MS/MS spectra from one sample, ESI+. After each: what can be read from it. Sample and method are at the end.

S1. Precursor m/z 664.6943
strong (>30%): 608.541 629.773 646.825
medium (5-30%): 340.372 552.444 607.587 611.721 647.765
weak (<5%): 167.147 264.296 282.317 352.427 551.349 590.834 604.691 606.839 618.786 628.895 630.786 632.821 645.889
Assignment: Ion formula probably C44H90NO2+. A better scan would help confirm this. Much of the strong signal is not assigned to this ion. Elutes at 4048 s.

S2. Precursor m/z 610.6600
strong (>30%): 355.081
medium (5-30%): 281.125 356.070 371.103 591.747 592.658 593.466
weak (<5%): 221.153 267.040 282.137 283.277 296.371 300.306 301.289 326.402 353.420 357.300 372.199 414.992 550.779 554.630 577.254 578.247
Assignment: Likely siloxane background ion. A better scan would help confirm this. Elutes at 4049 s.

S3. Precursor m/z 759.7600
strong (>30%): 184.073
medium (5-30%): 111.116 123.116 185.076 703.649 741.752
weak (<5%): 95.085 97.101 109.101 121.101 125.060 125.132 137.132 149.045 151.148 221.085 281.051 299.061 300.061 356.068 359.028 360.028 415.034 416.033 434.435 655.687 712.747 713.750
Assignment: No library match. Formula: undetermined. Small ions: 123.116 C9H15+, 111.116 C8H15+. Elutes at 4126 s.

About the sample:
Organism or sample type: Homo sapiens
Instrument: LTQ Orbitrap Velos
Sample: material: primary lung fibroblasts; method: lipidomics LC-MS/MS, HSST3 column, positive mode; treatment: mock infection (control); time: 36 h
Dataset: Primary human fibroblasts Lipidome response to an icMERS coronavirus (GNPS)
